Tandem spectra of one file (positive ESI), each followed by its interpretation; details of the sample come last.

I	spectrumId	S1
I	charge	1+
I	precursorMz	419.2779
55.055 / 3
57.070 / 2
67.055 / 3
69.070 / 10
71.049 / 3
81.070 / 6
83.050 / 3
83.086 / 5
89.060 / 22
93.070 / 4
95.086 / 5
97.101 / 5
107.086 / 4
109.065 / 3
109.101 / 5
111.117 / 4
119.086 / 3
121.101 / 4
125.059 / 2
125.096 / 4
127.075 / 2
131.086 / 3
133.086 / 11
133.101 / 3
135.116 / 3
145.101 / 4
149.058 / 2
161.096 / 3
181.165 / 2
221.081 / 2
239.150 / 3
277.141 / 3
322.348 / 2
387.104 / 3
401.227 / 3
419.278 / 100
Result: Candidate ion formulas, none certain: C25H39O5+ (92% of fragment height). By mass alone: 145.101 C11H13+, 135.116 C10H15+, 133.101 C10H13+, 133.086 C6H13O3+, 131.086 C10H11+, 125.096 C8H13O+, 121.101 C9H13+, 119.086 C9H11+, 111.117 C8H15+, 109.101 C8H13+, 109.065 C7H9O+, 107.086 C8H11+, 97.101 C7H13+, 95.086 C7H11+, 93.070 C7H9+, 89.060 C4H9O2+, 83.086 C6H11+, 83.050 C5H7O+, 81.070 C6H9+, 71.049 C4H7O+, 69.070 C5H9+, 67.055 C5H7+, 57.070 C4H9+, 55.055 C4H7+. Often a marker: 133.086 (polyethylene glycol unit), 89.060 (polyethylene glycol unit); isomers are possible. Elutes at 4.5 min.

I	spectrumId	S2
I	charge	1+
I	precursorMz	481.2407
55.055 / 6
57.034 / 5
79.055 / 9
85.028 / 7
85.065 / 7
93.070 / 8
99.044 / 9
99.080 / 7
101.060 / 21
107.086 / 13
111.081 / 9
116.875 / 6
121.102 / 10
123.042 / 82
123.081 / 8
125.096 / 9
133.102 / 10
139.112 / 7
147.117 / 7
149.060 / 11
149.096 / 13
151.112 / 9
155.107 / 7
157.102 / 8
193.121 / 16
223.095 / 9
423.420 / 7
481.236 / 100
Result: By mass alone: 155.107 C9H15O2+, 151.112 C10H15O+, 149.096 C10H13O+, 147.117 C11H15+, 139.112 C9H15O+, 125.096 C8H13O+, 123.081 C8H11O+, 121.102 C9H13+, 111.081 C7H11O+, 107.086 C8H11+, 101.060 C5H9O2+, 99.080 C6H11O+, 99.044 C5H7O2+, 93.070 C7H9+, 85.065 C5H9O+, 85.028 C4H5O2+, 79.055 C6H7+, 55.055 C4H7+. Elutes at 4.3 min.

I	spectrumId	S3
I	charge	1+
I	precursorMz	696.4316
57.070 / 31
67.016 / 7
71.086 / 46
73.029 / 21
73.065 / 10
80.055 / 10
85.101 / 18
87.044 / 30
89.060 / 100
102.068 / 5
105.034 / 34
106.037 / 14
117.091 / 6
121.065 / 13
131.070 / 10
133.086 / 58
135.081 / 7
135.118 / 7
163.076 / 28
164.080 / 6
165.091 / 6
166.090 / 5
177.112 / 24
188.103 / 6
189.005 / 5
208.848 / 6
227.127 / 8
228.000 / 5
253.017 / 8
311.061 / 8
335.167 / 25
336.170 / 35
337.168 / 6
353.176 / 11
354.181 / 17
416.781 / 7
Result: By mass alone: 135.081 C9H11O+, 133.086 C6H13O3+, 131.070 C6H11O3+, 121.065 C8H9O+, 117.091 C6H13O2+, 89.060 C4H9O2+, 87.044 C4H7O2+, 85.101 C6H13+, 73.065 C4H9O+, 73.029 C3H5O2+, 71.086 C5H11+, 57.070 C4H9+. Often a marker: 133.086 (polyethylene glycol unit), 89.060 (polyethylene glycol unit); isomers are possible. Elutes at 5.4 min.

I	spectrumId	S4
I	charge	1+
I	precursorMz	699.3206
67.055 / 21 [C5H7+]
79.054 / 24 [C6H7+]
81.070 / 10 [C6H9+]
91.054 / 45 [C7H7+]
93.070 / 31 [C7H9+]
95.049 / 100 [C6H7O+]
105.070 / 23 [C8H9+]
107.086 / 12 [C8H11+]
109.065 / 10 [C7H9O+]
117.070 / 34 [C9H9+]
119.085 / 12 [C9H11+]
121.065 / 8 [C8H9O+]
129.070 / 19 [C10H9+]
131.085 / 20 [C10H11+]
141.070 / 17 [C11H9+]
143.086 / 22 [C11H11+]
145.101 / 9 [C11H13+]
147.080 / 10 [C10H11O+]
155.085 / 21 [C12H11+]
157.102 / 17 [C12H13+]
159.117 / 8 [C12H15+]
167.085 / 24 [C13H11+]
169.101 / 18 [C13H13+]
173.096 / 10 [C12H13O+]
179.086 / 16 [C14H11+]
181.101 / 18 [C14H13+]
183.117 / 8 [C14H15+]
193.101 / 13 [C15H13+]
195.117 / 27 [C15H15+]
207.117 / 9 [C16H15+]
221.132 / 24 [C17H17+]
225.127 / 8 [C16H17O+]
235.148 / 8 [C18H19+]
237.165 / 18 [C18H21+]
279.174 / 73 [C20H23O+]
339.196 / 36 [C22H27O3+]
Result: Ion formula probably C34H51O15+. Elutes at 4.6 min.

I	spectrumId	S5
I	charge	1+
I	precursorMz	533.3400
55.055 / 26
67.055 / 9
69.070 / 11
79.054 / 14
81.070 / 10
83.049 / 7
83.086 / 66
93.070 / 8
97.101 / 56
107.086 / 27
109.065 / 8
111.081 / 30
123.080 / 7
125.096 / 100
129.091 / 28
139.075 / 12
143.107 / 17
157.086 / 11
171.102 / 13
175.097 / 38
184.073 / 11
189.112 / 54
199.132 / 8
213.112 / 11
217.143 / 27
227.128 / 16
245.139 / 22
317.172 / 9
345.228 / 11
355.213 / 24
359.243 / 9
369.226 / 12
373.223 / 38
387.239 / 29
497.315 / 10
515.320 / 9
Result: By mass alone: 171.102 C9H15O3+, 157.086 C8H13O3+, 143.107 C8H15O2+, 129.091 C7H13O2+, 125.096 C8H13O+, 111.081 C7H11O+, 109.065 C7H9O+, 107.086 C8H11+, 97.101 C7H13+, 93.070 C7H9+, 83.086 C6H11+, 83.049 C5H7O+, 81.070 C6H9+, 79.054 C6H7+, 69.070 C5H9+, 67.055 C5H7+, 55.055 C4H7+. Elutes at 4.4 min.

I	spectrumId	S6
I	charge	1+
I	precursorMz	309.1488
71.086 / 21 [C5H11+]
81.070 / 17 [C6H9+]
91.054 / 16 [C7H7+]
93.070 / 22 [C7H9+]
95.086 / 22 [C7H11+]
99.080 / 20 [C6H11O+]
105.070 / 24 [C8H9+]
107.049 / 61 [C7H7O+]
107.086 / 14 [C8H11+]
111.080 / 19 [C7H11O+]
119.085 / 16 [C9H11+]
131.049 / 19 [C9H7O+]
133.065 / 59 [C9H9O+]
137.060 / 77 [C8H9O2+]
137.096 / 16 [C9H13O+]
147.044 / 22 [C9H7O2+]
147.081 / 32 [C10H11O+]
157.065 / 15 [C11H9O+]
161.060 / 40 [C10H9O2+]
162.068 / 68 [C10H10O2+•]
163.039 / 40 [C9H7O3+]
163.075 / 19 [C10H11O2+]
165.091 / 16 [C10H13O2+]
175.076 / 15 [C11H11O2+]
185.096 / 28 [C13H13O+]
229.086 / 19 [C14H13O3+]
235.075 / 50 [C16H11O2+]
245.190 / 21
251.070 / 24 [C16H11O3+]
255.102 / 24 [C16H15O3+]
263.201 / 16
267.102 / 26 [C17H15O3+]
273.184 / 20
277.122 / 23 [C19H17O2+]
291.195 / 81
309.149 / 100 [C20H21O3+ (precursor)]
Result: Ion formula probably C20H21O3+. Elutes at 4.4 min.
Possible structures for C20H22O4 [M+H-H2O]+ (probability): Galeon, COc1cc2ccc1Oc1cc(ccc1O)CCC(=O)CCCC2: 10% | something else: 90%

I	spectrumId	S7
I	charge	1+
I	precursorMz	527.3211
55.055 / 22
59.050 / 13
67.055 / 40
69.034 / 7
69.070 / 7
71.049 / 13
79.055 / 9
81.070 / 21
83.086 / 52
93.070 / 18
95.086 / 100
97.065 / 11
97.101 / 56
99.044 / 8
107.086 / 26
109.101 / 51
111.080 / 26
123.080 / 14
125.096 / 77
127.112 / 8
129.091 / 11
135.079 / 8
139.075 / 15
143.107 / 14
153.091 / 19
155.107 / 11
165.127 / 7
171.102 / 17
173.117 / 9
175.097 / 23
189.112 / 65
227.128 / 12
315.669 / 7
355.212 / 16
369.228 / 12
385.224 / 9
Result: Candidate ion formulas, none certain: C28H47O9+ (100% of fragment height). Assuming C28H47O9+: fragments: 369.228 C20H33O6+, 355.212 C19H31O6+, 227.128 C12H19O4+, 189.112 C9H17O4+, 175.097 C8H15O4+, 173.117 C9H17O3+, 171.102 C9H15O3+, 165.127 C11H17O+, 155.107 C9H15O2+, 153.091 C9H13O2+, 143.107 C8H15O2+, 139.075 C8H11O2+, 135.079 C9H11O+, 129.091 C7H13O2+, 127.112 C8H15O+, 125.096 C8H13O+, 123.080 C8H11O+, 111.080 C7H11O+, 109.101 C8H13+, 107.086 C8H11+, 99.044 C5H7O2+, 97.101 C7H13+, 97.065 C6H9O+, 95.086 C7H11+, 93.070 C7H9+, 83.086 C6H11+, 81.070 C6H9+, 79.055 C6H7+, 71.049 C4H7O+, 69.070 C5H9+, 69.034 C4H5O+, 67.055 C5H7+, 59.050 C3H7O+, 55.055 C4H7+. Elutes at 4.8 min.

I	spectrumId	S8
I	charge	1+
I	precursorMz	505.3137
55.055 / 5 [C4H7+]
67.055 / 4 [C5H7+]
71.049 / 5 [C4H7O+]
81.071 / 12 [C6H9+]
83.086 / 5 [C6H11+]
89.060 / 5 [C4H9O2+]
93.070 / 8 [C7H9+]
95.049 / 6 [C6H7O+]
105.033 / 4 [C7H5O+]
105.070 / 5 [C8H9+]
107.086 / 5 [C8H11+]
109.101 / 10 [C8H13+]
119.086 / 6 [C9H11+]
121.101 / 4 [C9H13+]
123.080 / 7 [C8H11O+]
123.117 / 5 [C9H15+]
125.095 / 5 [C8H13O+]
127.076 / 4 [C7H11O2+]
127.112 / 8 [C8H15O+]
133.086 / 5 [C6H13O3+]
147.117 / 5 [C11H15+]
149.060 / 7 [C9H9O2+]
175.113 / 4
191.106 / 5 [C12H15O2+]
241.260 / 5
247.961 / 5
436.154 / 5
441.155 / 7
487.297 / 6
505.314 / 100 [C24H50KO8+ (precursor)]
Result: Tentatively CCCCCCCCCCOCCOCCOCCOCCOCCOCCOCCO or a related isomer (C24H50O8, [M+K]+). This ion alone may not settle the call. Elutes at 5.2 min.

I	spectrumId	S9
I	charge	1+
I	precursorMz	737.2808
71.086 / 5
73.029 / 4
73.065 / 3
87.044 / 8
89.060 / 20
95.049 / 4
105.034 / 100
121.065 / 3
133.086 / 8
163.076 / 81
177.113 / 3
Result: Candidate ion formulas, none certain: C39H45O14+ (92% of fragment height); C27H49N2O21+ (95% of fragment height). If right, neutral C39H44O14, [M+H]+. Assuming C39H45O14+: fragments: 163.076 C10H11O2+, 133.086 C6H13O3+, 105.034 C7H5O+, 95.049 C6H7O+, 89.060 C4H9O2+, 87.044 C4H7O2+, 73.029 C3H5O2+, 71.086 C5H11+. Elutes at 5.4 min.

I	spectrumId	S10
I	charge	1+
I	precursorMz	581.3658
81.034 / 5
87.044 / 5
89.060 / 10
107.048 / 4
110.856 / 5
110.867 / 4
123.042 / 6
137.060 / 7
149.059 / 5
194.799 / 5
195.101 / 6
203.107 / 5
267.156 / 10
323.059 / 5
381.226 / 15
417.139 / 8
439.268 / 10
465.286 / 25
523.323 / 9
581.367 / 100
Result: By mass alone: 89.060 C4H9O2+, 87.044 C4H7O2+, 81.034 C5H5O+. Often a marker: 89.060 (polyethylene glycol unit); isomers are possible. Elutes at 3.8 min.

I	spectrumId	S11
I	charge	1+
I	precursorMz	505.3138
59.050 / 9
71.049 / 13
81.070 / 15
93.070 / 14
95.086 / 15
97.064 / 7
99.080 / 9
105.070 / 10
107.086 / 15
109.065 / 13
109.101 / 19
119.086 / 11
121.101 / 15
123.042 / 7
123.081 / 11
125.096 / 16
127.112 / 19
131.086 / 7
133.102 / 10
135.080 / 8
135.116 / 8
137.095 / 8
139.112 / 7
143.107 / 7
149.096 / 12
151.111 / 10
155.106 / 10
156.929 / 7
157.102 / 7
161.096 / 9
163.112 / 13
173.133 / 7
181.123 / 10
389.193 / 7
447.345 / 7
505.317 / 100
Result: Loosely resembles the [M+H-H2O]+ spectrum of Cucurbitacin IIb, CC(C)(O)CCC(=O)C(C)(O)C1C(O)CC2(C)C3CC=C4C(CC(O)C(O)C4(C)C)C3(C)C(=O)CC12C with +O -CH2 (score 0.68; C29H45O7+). Candidate ion formulas, none certain: C27H46NaO7+ (100% of fragment height). By mass alone: 163.112 C11H15O+, 157.102 C12H13+, 155.106 C9H15O2+, 151.111 C10H15O+, 149.096 C10H13O+, 143.107 C8H15O2+, 139.112 C9H15O+, 135.080 C9H11O+, 133.102 C10H13+, 131.086 C10H11+, 127.112 C8H15O+, 125.096 C8H13O+, 123.081 C8H11O+, 121.101 C9H13+, 119.086 C9H11+, 109.101 C8H13+, 109.065 C7H9O+, 107.086 C8H11+, 105.070 C8H9+, 99.080 C6H11O+, 97.064 C6H9O+, 95.086 C7H11+, 93.070 C7H9+, 81.070 C6H9+, 71.049 C4H7O+, 59.050 C3H7O+. Elutes at 4.2 min.

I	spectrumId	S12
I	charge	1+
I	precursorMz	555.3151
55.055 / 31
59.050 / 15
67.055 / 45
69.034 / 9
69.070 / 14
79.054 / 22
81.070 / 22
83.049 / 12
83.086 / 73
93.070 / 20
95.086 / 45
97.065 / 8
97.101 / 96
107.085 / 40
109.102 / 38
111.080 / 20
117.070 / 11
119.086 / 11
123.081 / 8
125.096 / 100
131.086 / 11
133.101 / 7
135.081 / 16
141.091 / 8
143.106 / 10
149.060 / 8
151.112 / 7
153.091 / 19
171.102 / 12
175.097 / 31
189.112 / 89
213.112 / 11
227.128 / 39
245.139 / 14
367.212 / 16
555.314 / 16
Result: Candidate ion formulas, none certain: C29H47O10+ (100% of fragment height). By mass alone: 171.102 C9H15O3+, 153.091 C9H13O2+, 151.112 C10H15O+, 143.106 C8H15O2+, 141.091 C8H13O2+, 135.081 C9H11O+, 133.101 C10H13+, 131.086 C10H11+, 125.096 C8H13O+, 119.086 C9H11+, 117.070 C9H9+, 111.080 C7H11O+, 109.102 C8H13+, 107.085 C8H11+, 97.101 C7H13+, 97.065 C6H9O+, 95.086 C7H11+, 93.070 C7H9+, 83.086 C6H11+, 83.049 C5H7O+, 81.070 C6H9+, 79.054 C6H7+, 69.070 C5H9+, 69.034 C4H5O+, 67.055 C5H7+, 59.050 C3H7O+, 55.055 C4H7+. Elutes at 4.8 min.

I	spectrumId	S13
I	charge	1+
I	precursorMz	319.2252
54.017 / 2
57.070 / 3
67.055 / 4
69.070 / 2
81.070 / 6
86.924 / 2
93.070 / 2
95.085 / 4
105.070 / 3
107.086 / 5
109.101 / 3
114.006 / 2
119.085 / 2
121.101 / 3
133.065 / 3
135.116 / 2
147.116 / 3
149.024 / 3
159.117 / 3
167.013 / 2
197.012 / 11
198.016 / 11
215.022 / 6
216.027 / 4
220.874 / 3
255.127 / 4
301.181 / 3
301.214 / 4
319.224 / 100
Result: Ion formula C18H32NaO3+; adduct and structure open. This ion alone may not settle the call. Elutes at 5.3 min.

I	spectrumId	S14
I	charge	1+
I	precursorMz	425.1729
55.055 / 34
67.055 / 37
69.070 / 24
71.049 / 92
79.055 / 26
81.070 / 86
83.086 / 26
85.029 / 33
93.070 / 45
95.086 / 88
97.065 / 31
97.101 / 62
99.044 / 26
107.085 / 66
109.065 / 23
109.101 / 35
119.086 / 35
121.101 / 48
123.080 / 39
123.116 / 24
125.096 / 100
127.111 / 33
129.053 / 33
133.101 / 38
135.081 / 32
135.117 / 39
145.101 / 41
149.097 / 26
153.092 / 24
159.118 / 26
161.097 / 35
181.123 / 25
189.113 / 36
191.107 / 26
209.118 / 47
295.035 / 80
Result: Candidate ion formulas, none certain: C21H30O7P+ (94% of fragment height). If right, neutral C21H29O7P, [M+H]+. Assuming C21H30O7P+: fragment formulas: 209.118 C12H17O3+, 191.107 C12H15O2+, 189.113 C9H17O4+, 181.123 C11H17O2+, 161.097 C11H13O+, 159.118 C12H15+, 153.092 C9H13O2+, 149.097 C10H13O+, 145.101 C11H13+, 135.117 C10H15+, 135.081 C9H11O+, 133.101 C10H13+, 127.111 C8H15O+, 125.096 C8H13O+, 123.116 C9H15+, 123.080 C8H11O+, 121.101 C9H13+, 119.086 C9H11+, 109.101 C8H13+, 109.065 C7H9O+, 107.085 C8H11+, 99.044 C5H7O2+, 97.101 C7H13+, 97.065 C6H9O+, 95.086 C7H11+, 93.070 C7H9+, 85.029 C4H5O2+, 83.086 C6H11+, 81.070 C6H9+, 79.055 C6H7+, 71.049 C4H7O+, 69.070 C5H9+, 67.055 C5H7+, 55.055 C4H7+. Elutes at 4.3 min.

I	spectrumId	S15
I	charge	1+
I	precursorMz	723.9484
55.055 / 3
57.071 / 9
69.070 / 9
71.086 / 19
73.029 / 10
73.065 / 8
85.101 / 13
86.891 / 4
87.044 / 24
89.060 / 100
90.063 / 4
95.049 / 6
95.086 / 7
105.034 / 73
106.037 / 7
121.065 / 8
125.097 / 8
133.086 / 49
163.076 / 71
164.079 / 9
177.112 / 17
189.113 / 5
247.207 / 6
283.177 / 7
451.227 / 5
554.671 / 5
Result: By mass alone: 133.086 C6H13O3+, 125.097 C8H13O+, 121.065 C8H9O+, 95.086 C7H11+, 95.049 C6H7O+, 89.060 C4H9O2+, 87.044 C4H7O2+, 85.101 C6H13+, 73.065 C4H9O+, 73.029 C3H5O2+, 71.086 C5H11+, 69.070 C5H9+. Often a marker: 133.086 (polyethylene glycol unit), 89.060 (polyethylene glycol unit); isomers are possible. Elutes at 5.4 min.

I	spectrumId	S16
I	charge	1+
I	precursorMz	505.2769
59.050 / 4
67.054 / 5 [C5H7+]
69.070 / 5 [C5H9+]
71.049 / 8 [C4H7O+]
81.070 / 7 [C6H9+]
89.060 / 6 [C4H9O2+]
93.070 / 10 [C7H9+]
95.086 / 9 [C7H11+]
97.065 / 6 [C6H9O+]
105.070 / 4 [C8H9+]
107.085 / 13 [C8H11+]
109.065 / 7 [C7H9O+]
109.101 / 8 [C8H13+]
119.086 / 6 [C9H11+]
121.101 / 7 [C9H13+]
123.080 / 4 [C8H11O+]
123.117 / 4
125.096 / 7 [C8H13O+]
127.112 / 11 [C8H15O+]
133.085 / 4
133.101 / 7 [C10H13+]
135.081 / 4
135.117 / 5 [C10H15+]
145.101 / 4 [C11H13+]
147.117 / 6 [C11H15+]
149.095 / 5 [C10H13O+]
153.091 / 4
155.107 / 5 [C9H15O2+]
159.117 / 4 [C12H15+]
161.097 / 4
163.112 / 4
165.090 / 5 [C10H13O2+]
187.150 / 4
317.173 / 100 [C17H26NaO4+]
317.208 / 4
505.270 / 40
Result: Likely formula C26H42O8 ([M+Na]+, ion C26H42NaO8+). Elutes at 4.7 min.

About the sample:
Source: Homo sapiens
Mass spectrometer: Q Exactive
Sample: method: C18 reverse phase, positive ESI, Q Exactive; extract: ethanol-water (1:1); time: day 11; treatment: bacteriophage therapy with antibiotics; clinical group: Staphylococcus aureus device infection; material: skin swab
Project: Bacteriophage
MassIVE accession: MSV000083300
